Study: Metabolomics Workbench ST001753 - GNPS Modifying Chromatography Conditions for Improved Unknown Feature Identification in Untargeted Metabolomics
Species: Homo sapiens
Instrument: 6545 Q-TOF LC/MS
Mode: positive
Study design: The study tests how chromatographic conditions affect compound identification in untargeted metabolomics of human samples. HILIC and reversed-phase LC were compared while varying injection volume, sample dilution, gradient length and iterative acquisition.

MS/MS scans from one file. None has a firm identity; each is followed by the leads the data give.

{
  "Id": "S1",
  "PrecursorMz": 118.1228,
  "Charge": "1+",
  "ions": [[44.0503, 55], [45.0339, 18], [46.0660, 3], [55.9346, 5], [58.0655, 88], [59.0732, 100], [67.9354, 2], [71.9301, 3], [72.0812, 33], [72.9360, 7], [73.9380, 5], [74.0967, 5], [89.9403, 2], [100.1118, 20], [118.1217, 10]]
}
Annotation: Mass differences fit H2O to 100.1118, C2H6O to 72.0812. [M+H]+ of C6H15NO, probably N,N-Diethylethanolamine, CCN(CC)CCO. Class: Organonitrogen compounds.
Possible structures for C6H15NO [M+H]+ (probability): N,N-Diethylethanolamine, CCN(CC)CCO (0.80); none of these (0.20)

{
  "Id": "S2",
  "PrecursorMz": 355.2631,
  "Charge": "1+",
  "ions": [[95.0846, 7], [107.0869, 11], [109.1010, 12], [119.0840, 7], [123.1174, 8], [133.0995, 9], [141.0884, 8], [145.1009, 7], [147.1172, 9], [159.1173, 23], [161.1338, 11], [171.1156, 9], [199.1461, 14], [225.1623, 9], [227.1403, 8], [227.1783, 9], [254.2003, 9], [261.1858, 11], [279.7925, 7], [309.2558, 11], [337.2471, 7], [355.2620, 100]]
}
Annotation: Mass differences fit CH2O2 to 309.2558. Likely formula C24H38O4 ([M+H-2H2O]+, ion C24H35O2+). Class: Steroids and steroid derivatives.
Possible structures for C24H38O4 [M+H-2H2O]+ (probability): Apocholic acid, CC(CCC(=O)O)C1CCC2=C3CCC4CC(O)CCC4(C)C3CC(O)C21C (0.34); 3a,7k-chenodeoxy-cholic-acid, CC(CCC(=O)O)C1CCC2C3C(=O)CC4CC(O)CCC4(C)C3CCC12C (0.14); CC(CCC(=O)O)C1C2CCC3C4C(O)CC5CC(O)CCC5(C)C4CCC321 (0.04); none of these (0.48)

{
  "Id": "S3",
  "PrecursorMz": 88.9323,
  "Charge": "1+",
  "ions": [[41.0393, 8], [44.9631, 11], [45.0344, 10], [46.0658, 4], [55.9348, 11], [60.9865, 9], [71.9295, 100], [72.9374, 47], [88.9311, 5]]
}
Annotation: Reads as inorganic or metal-containing ion.

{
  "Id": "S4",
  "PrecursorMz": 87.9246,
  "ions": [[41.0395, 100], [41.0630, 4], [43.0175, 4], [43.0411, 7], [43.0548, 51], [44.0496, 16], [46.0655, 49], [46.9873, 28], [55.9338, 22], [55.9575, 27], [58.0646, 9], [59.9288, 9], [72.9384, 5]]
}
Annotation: No confident formula. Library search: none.

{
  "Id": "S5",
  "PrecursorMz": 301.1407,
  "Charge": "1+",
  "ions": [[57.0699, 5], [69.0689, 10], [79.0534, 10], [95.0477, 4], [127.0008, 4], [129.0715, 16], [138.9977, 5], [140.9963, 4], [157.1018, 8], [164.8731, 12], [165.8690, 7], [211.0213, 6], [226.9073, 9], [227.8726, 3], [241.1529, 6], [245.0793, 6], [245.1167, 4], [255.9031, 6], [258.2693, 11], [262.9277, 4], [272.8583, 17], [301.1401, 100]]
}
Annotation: Tentative composition C16H22NaO4+.

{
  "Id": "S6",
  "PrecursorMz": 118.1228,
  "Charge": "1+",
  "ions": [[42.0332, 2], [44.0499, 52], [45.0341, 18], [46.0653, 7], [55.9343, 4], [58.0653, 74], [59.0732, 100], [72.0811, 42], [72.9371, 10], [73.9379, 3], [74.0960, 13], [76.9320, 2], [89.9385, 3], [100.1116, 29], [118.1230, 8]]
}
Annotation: Mass differences fit H2O to 100.1116, C2H6O to 72.0811. [M+H]+ of C6H15NO, probably N,N-Diethylethanolamine, CCN(CC)CCO. Class: Organonitrogen compounds.
Possible structures for C6H15NO [M+H]+ (probability): N,N-Diethylethanolamine, CCN(CC)CCO (0.80); none of these (0.20)

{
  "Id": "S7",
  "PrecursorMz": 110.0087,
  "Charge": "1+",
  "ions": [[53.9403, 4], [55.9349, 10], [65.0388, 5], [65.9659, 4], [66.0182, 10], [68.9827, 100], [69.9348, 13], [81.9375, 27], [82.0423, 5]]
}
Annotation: Reads as inorganic or metal-containing ion.

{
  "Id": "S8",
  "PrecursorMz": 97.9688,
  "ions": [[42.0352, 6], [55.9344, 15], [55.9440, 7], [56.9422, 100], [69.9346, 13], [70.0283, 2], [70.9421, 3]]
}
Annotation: Reads as inorganic or metal-containing ion.
